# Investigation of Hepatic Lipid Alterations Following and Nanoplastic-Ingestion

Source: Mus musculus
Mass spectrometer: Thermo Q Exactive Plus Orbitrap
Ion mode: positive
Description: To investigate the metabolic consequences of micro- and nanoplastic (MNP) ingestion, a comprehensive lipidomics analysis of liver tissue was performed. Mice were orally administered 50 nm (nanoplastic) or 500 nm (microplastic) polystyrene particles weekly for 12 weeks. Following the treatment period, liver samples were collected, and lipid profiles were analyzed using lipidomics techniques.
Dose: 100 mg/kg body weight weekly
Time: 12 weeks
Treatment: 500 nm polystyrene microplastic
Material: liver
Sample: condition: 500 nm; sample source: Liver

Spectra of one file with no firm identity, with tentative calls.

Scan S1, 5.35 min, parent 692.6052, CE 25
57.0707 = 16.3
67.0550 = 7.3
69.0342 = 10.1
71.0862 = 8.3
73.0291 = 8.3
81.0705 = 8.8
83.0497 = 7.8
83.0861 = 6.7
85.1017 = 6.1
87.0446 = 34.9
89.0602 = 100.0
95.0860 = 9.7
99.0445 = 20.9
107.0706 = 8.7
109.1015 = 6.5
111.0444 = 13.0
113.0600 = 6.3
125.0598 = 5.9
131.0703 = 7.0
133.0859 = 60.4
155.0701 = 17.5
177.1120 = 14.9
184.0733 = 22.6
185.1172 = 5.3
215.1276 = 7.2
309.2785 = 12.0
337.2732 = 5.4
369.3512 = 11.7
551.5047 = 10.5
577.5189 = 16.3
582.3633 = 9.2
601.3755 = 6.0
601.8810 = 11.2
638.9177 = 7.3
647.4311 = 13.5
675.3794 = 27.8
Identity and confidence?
Fragments with one fitting formula: 111.0444 C6H7O2+, 109.1015 C8H13+, 107.0706 C4H11O3+, 99.0445 C5H7O2+, 95.0860 C7H11+, 89.0602 C4H9O2+, 87.0446 C4H7O2+, 85.1017 C6H13+, 83.0861 C6H11+, 83.0497 C5H7O+, 81.0705 C6H9+, 73.0291 C3H5O2+, 71.0862 C5H11+, 69.0342 C4H5O+, 67.0550 C5H7+, 57.0707 C4H9+. Possible markers: 89.0602 (polyethylene glycol unit). No confident formula. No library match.

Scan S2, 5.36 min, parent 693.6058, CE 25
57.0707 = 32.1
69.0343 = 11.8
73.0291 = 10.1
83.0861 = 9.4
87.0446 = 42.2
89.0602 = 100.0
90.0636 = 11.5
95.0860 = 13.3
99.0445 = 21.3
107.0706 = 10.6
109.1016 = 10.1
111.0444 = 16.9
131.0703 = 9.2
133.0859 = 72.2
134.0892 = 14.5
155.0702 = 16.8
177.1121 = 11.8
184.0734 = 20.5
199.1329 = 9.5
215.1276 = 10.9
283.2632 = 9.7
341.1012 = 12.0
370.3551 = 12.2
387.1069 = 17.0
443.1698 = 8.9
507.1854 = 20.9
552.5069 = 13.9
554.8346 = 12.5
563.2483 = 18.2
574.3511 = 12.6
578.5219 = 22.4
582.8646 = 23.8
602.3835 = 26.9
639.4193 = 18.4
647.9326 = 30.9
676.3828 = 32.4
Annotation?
Fragments with one fitting formula: 111.0444 C6H7O2+, 109.1016 C8H13+, 107.0706 C4H11O3+, 99.0445 C5H7O2+, 95.0860 C7H11+, 89.0602 C4H9O2+, 87.0446 C4H7O2+, 83.0861 C6H11+, 73.0291 C3H5O2+, 69.0343 C4H5O+, 57.0707 C4H9+. Possible markers: 89.0602 (polyethylene glycol unit). No confident formula. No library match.

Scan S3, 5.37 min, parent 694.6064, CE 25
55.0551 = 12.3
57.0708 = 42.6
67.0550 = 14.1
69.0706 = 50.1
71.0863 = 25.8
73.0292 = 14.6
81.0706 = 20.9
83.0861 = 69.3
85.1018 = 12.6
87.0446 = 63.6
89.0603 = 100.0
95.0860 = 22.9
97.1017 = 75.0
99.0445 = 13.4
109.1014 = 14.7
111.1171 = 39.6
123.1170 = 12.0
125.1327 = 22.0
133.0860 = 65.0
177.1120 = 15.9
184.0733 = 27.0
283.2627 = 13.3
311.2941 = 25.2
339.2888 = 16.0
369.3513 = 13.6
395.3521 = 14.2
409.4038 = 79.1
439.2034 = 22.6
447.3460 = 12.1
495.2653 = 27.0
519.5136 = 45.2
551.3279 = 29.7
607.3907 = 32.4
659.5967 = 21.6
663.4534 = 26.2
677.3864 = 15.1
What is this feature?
Fragments with one fitting formula: 99.0445 C5H7O2+, 97.1017 C7H13+, 95.0860 C7H11+, 89.0603 C4H9O2+, 87.0446 C4H7O2+, 85.1018 C6H13+, 83.0861 C6H11+, 81.0706 C6H9+, 73.0292 C3H5O2+, 71.0863 C5H11+, 69.0706 C5H9+, 67.0550 C5H7+, 55.0551 C4H7+. Possible markers: 89.0603 (polyethylene glycol unit). No confident formula. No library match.

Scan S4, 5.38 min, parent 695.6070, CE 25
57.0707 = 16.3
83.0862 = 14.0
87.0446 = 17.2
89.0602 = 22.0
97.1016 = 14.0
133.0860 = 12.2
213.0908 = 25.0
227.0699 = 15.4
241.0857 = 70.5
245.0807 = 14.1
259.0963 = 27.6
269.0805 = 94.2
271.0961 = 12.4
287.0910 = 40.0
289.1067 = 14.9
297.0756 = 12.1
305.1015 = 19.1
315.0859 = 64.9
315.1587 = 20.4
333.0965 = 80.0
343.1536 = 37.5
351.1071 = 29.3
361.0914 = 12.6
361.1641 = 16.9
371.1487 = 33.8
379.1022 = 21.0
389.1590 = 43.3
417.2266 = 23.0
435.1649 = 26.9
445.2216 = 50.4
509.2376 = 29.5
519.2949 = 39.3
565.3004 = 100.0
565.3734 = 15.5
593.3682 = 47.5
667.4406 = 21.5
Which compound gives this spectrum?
Fragments with one fitting formula: 97.1016 C7H13+, 89.0602 C4H9O2+, 87.0446 C4H7O2+, 83.0862 C6H11+, 57.0707 C4H9+. Possible markers: 89.0602 (polyethylene glycol unit). No confident formula. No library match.

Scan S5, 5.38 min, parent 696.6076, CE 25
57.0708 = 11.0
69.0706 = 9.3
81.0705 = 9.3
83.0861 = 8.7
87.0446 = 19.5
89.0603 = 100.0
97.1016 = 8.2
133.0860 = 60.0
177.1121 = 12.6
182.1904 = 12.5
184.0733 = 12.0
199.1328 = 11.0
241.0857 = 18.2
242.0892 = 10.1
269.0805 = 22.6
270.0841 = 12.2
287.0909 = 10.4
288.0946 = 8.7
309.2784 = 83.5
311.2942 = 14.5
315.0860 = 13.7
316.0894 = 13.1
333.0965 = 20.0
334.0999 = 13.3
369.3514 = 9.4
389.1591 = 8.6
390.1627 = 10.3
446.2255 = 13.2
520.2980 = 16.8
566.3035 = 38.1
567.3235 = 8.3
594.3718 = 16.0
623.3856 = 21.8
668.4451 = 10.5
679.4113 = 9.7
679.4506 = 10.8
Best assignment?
Fragments with one fitting formula: 97.1016 C7H13+, 89.0603 C4H9O2+, 87.0446 C4H7O2+, 83.0861 C6H11+, 81.0705 C6H9+, 69.0706 C5H9+. Possible markers: 89.0603 (polyethylene glycol unit). No confident formula. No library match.

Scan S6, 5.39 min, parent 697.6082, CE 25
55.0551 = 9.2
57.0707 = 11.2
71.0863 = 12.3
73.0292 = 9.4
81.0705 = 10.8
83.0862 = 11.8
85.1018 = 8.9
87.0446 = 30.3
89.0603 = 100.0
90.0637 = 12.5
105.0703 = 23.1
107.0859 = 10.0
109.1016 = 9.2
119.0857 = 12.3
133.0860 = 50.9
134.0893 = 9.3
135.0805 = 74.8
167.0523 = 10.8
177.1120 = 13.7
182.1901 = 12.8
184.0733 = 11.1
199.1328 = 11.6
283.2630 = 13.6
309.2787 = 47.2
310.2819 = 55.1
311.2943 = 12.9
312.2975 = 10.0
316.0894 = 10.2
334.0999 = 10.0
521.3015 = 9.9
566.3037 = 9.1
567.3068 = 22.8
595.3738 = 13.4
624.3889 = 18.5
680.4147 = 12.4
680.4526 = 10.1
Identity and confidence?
Fragments with one fitting formula: 109.1016 C8H13+, 107.0859 C8H11+, 105.0703 C8H9+, 89.0603 C4H9O2+, 87.0446 C4H7O2+, 85.1018 C6H13+, 83.0862 C6H11+, 81.0705 C6H9+, 73.0292 C3H5O2+, 71.0863 C5H11+, 57.0707 C4H9+. Possible markers: 89.0603 (polyethylene glycol unit). No confident formula. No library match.

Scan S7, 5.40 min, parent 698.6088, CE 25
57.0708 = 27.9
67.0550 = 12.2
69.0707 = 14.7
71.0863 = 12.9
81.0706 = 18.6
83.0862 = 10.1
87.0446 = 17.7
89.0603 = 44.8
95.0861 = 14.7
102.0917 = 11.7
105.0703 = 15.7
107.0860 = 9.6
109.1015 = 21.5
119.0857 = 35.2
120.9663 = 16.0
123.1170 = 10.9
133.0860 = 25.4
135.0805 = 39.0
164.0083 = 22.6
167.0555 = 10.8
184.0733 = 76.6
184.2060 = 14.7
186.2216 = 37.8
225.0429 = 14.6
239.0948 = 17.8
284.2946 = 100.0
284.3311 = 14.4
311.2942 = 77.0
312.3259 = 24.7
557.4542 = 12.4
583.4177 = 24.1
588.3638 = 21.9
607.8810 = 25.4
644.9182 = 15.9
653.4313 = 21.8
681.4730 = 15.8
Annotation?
Fragments with one fitting formula: 109.1015 C8H13+, 107.0860 C8H11+, 105.0703 C8H9+, 102.0917 C5H12NO+, 95.0861 C7H11+, 89.0603 C4H9O2+, 87.0446 C4H7O2+, 83.0862 C6H11+, 81.0706 C6H9+, 71.0863 C5H11+, 69.0707 C5H9+, 67.0550 C5H7+. Possible markers: 89.0603 (polyethylene glycol unit). No confident formula. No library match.

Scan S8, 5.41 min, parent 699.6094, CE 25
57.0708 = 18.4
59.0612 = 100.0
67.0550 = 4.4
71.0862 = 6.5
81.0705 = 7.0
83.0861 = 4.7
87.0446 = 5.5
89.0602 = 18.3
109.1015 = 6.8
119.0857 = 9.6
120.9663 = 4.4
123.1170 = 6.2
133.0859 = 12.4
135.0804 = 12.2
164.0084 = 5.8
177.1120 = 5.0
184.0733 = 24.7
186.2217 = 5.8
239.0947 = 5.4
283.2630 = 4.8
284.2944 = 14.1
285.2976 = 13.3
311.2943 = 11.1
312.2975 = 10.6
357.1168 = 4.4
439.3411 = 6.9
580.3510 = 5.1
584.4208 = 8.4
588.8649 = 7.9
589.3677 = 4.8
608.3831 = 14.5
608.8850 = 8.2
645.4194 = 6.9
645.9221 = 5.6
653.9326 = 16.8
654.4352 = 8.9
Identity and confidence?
Fragments with one fitting formula: 109.1015 C8H13+, 89.0602 C4H9O2+, 87.0446 C4H7O2+, 81.0705 C6H9+, 71.0862 C5H11+, 59.0612 C2H7N2+. Possible markers: 89.0602 (polyethylene glycol unit). No confident formula. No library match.

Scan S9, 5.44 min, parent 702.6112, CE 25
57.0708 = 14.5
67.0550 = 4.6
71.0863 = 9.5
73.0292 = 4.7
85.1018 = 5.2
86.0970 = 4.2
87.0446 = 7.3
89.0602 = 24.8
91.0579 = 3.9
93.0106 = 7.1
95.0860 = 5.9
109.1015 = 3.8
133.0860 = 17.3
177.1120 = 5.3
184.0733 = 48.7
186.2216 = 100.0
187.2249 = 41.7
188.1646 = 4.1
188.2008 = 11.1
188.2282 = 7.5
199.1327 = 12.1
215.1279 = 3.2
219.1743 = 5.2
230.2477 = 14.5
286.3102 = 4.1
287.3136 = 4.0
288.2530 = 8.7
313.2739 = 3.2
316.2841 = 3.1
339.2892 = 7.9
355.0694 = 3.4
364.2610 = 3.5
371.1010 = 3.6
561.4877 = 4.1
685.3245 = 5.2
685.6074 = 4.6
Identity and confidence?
Fragments with one fitting formula: 95.0860 C7H11+, 89.0602 C4H9O2+, 87.0446 C4H7O2+, 85.1018 C6H13+, 71.0863 C5H11+. Possible markers: 89.0602 (polyethylene glycol unit). No confident formula. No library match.

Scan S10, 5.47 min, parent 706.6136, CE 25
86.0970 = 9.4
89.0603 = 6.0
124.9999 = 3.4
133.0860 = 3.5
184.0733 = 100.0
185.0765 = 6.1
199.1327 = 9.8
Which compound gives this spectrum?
Fragments with one fitting formula: 89.0603 C4H9O2+, 86.0970 C5H12N+. No confident formula. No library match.

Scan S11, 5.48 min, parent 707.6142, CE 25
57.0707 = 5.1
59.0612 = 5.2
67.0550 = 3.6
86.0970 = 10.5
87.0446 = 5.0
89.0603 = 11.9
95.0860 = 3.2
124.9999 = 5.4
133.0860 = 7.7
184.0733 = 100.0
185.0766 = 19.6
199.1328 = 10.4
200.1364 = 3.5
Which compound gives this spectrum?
Fragments with one fitting formula: 89.0603 C4H9O2+, 86.0970 C5H12N+, 59.0612 C2H7N2+, 57.0707 C4H9+. No confident formula. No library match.

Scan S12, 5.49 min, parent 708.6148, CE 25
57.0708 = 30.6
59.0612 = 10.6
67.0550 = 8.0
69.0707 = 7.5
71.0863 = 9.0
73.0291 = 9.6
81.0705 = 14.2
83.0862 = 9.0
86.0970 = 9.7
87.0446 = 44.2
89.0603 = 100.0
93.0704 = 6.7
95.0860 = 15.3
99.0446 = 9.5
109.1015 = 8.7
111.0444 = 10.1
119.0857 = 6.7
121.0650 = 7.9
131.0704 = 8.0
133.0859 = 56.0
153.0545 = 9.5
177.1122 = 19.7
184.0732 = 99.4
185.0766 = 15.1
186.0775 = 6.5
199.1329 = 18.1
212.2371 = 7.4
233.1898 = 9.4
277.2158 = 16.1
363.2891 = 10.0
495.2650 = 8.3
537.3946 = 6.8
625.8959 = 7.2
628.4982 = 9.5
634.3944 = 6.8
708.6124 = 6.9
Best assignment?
Fragments with one fitting formula: 111.0444 C6H7O2+, 109.1015 C8H13+, 99.0446 C5H7O2+, 95.0860 C7H11+, 93.0704 C7H9+, 89.0603 C4H9O2+, 87.0446 C4H7O2+, 86.0970 C5H12N+, 83.0862 C6H11+, 81.0705 C6H9+, 73.0291 C3H5O2+, 71.0863 C5H11+, 69.0707 C5H9+, 67.0550 C5H7+, 59.0612 C2H7N2+. Possible markers: 89.0603 (polyethylene glycol unit). No confident formula. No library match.

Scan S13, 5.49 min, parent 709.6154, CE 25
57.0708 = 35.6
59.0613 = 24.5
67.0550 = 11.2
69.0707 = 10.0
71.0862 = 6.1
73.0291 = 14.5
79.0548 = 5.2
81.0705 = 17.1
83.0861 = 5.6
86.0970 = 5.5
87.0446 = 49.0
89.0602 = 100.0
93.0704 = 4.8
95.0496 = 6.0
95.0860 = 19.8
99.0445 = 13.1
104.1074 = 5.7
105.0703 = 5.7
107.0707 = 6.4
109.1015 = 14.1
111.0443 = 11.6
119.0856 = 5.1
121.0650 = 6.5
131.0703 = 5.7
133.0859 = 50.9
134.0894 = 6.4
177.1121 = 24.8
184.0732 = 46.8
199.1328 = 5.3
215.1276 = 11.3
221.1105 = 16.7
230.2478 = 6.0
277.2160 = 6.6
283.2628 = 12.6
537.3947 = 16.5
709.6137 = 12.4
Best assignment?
Fragments with one fitting formula: 109.1015 C8H13+, 107.0707 C4H11O3+, 105.0703 C8H9+, 104.1074 C5H14NO+, 99.0445 C5H7O2+, 95.0860 C7H11+, 95.0496 C6H7O+, 89.0602 C4H9O2+, 87.0446 C4H7O2+, 86.0970 C5H12N+, 83.0861 C6H11+, 81.0705 C6H9+, 79.0548 C6H7+, 73.0291 C3H5O2+, 71.0862 C5H11+, 69.0707 C5H9+, 67.0550 C5H7+, 59.0613 C2H7N2+. Possible markers: 89.0602 (polyethylene glycol unit). No confident formula. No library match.

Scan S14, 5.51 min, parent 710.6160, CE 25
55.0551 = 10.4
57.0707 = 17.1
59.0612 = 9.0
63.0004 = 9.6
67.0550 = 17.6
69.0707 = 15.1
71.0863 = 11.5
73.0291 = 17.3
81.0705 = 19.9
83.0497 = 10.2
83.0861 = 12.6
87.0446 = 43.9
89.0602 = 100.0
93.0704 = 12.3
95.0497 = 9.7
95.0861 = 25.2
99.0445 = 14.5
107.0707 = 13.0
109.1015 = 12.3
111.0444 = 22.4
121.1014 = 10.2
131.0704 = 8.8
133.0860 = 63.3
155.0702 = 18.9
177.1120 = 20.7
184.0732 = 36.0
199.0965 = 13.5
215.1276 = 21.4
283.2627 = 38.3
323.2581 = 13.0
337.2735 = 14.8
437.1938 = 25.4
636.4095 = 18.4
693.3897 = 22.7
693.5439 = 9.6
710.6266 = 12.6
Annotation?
Fragments with one fitting formula: 111.0444 C6H7O2+, 109.1015 C8H13+, 107.0707 C4H11O3+, 99.0445 C5H7O2+, 95.0861 C7H11+, 95.0497 C6H7O+, 93.0704 C7H9+, 89.0602 C4H9O2+, 87.0446 C4H7O2+, 83.0861 C6H11+, 83.0497 C5H7O+, 81.0705 C6H9+, 73.0291 C3H5O2+, 71.0863 C5H11+, 69.0707 C5H9+, 67.0550 C5H7+, 59.0612 C2H7N2+, 57.0707 C4H9+. Possible markers: 89.0602 (polyethylene glycol unit). No confident formula. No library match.

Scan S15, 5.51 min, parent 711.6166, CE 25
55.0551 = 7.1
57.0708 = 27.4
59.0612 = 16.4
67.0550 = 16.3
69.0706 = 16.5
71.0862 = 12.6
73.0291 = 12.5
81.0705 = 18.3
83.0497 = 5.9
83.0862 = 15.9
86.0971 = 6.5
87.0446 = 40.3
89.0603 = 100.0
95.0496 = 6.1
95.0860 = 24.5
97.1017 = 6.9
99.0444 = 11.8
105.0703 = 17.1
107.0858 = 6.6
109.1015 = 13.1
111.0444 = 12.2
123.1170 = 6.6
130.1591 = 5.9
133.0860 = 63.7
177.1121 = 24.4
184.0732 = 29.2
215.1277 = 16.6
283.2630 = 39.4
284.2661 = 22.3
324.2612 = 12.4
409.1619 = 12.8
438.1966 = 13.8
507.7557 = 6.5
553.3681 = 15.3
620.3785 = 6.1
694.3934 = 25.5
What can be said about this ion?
Fragments with one fitting formula: 111.0444 C6H7O2+, 109.1015 C8H13+, 107.0858 C8H11+, 105.0703 C8H9+, 99.0444 C5H7O2+, 97.1017 C7H13+, 95.0860 C7H11+, 95.0496 C6H7O+, 89.0603 C4H9O2+, 87.0446 C4H7O2+, 86.0971 C5H12N+, 83.0862 C6H11+, 83.0497 C5H7O+, 81.0705 C6H9+, 73.0291 C3H5O2+, 71.0862 C5H11+, 69.0706 C5H9+, 67.0550 C5H7+, 59.0612 C2H7N2+, 57.0708 C4H9+. Possible markers: 89.0603 (polyethylene glycol unit). No confident formula. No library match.

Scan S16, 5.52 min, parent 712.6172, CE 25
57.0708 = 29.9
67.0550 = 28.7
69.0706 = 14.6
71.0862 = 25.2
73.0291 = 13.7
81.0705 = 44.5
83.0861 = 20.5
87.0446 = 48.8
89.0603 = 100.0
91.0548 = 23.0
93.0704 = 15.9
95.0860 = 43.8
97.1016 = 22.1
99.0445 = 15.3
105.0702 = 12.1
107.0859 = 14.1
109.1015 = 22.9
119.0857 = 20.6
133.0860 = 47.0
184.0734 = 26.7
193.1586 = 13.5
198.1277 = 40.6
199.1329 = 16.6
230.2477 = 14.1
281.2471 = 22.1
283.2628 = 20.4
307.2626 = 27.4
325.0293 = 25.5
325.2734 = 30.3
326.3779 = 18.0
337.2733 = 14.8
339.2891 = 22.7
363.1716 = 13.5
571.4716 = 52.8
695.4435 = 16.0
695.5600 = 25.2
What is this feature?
Fragments with one fitting formula: 109.1015 C8H13+, 107.0859 C8H11+, 105.0702 C8H9+, 99.0445 C5H7O2+, 97.1016 C7H13+, 95.0860 C7H11+, 93.0704 C7H9+, 91.0548 C7H7+, 89.0603 C4H9O2+, 87.0446 C4H7O2+, 83.0861 C6H11+, 81.0705 C6H9+, 73.0291 C3H5O2+, 71.0862 C5H11+, 69.0706 C5H9+, 67.0550 C5H7+. Possible markers: 91.0548 (benzyl or tropylium), 89.0603 (polyethylene glycol unit). No confident formula. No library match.
